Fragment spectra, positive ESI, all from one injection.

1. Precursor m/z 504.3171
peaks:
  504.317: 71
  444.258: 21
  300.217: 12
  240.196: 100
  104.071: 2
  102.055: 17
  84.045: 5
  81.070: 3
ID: Formula candidates: C25H46NO9+ 0.86. If C25H46NO9+: peaks explained: 444.258 C22H38NO8+, 300.217 C16H30NO4+, 240.196 C14H26NO2+. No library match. RT 327 s.

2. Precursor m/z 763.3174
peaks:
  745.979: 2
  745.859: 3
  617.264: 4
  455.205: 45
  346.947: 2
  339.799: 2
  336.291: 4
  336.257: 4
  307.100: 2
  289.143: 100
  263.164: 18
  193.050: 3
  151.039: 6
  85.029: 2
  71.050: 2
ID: Likely formula C38H50O16 ([M+H]+, ion C38H51O16+). RT 327 s.
Peaks:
  151.039 = C8H7O3+
  263.164 = C16H23O3+
  289.143 = C17H21O4+
  455.205 = C26H31O7+

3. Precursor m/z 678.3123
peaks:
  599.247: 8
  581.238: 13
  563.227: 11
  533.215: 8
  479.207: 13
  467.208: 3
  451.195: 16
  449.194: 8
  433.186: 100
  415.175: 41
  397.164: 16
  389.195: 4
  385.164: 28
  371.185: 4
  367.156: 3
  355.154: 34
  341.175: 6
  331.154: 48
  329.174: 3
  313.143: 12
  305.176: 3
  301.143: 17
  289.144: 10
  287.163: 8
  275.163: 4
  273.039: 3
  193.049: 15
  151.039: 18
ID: Tentative composition C34H48NO13+. This ion alone may not settle the call. RT 327 s.
Peaks:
  151.039 = C8H7O3+
  193.049 = C10H9O4+
  289.144 = C17H21O4+
  301.143 = C18H21O4+
  313.143 = C19H21O4+
  331.154 = C19H23O5+
  341.175 = C21H25O4+
  355.154 = C21H23O5+
  385.164 = C22H25O6+
  389.195 = C22H29O6+
  397.164 = C23H25O6+
  415.175 = C23H27O7+
  433.186 = C23H29O8+
  563.227 = C32H35O9+
  581.238 = C32H37O10+

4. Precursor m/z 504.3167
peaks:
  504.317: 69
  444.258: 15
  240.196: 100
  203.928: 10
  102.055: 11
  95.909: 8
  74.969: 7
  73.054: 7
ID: Formula candidates: C25H46NO9+ 0.50. If C25H46NO9+: peaks explained: 444.258 C22H38NO8+, 240.196 C14H26NO2+. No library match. RT 328 s.

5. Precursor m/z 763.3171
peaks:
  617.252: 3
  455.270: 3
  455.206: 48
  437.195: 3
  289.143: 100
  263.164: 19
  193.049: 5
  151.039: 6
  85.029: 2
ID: Likely formula C38H50O16 ([M+H]+, ion C38H51O16+). RT 328 s.
Peaks:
  151.039 = C8H7O3+
  193.049 = C10H9O4+
  263.164 = C16H23O3+
  289.143 = C17H21O4+
  455.206 = C26H31O7+

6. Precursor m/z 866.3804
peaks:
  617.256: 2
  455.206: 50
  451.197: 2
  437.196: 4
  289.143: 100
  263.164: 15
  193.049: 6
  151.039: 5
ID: Tentative composition C42H60NO18+. RT 329 s.
Peaks:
  151.039 = C8H7O3+
  193.049 = C10H9O4+
  263.164 = C16H23O3+
  289.143 = C17H21O4+
  437.196 = C26H29O6+
  455.206 = C26H31O7+

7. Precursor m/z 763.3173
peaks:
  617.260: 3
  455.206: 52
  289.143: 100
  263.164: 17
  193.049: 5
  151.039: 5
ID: Likely formula C38H50O16 ([M+H]+, ion C38H51O16+). RT 329 s.
Peaks:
  151.039 = C8H7O3+
  193.049 = C10H9O4+
  263.164 = C16H23O3+
  289.143 = C17H21O4+
  455.206 = C26H31O7+

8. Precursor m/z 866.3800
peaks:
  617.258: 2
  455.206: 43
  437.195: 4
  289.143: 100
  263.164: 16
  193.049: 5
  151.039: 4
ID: Tentative composition C42H60NO18+. RT 330 s.
Peaks:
  151.039 = C8H7O3+
  193.049 = C10H9O4+
  263.164 = C16H23O3+
  289.143 = C17H21O4+
  455.206 = C26H31O7+

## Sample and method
Organism or sample type: Citrus hystrix
Acquired on: Orbitrap Fusion
Setting: botanical garden, adult live plants
Material: leaf
Dataset: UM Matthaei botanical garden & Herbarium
Tags: Plant peptides
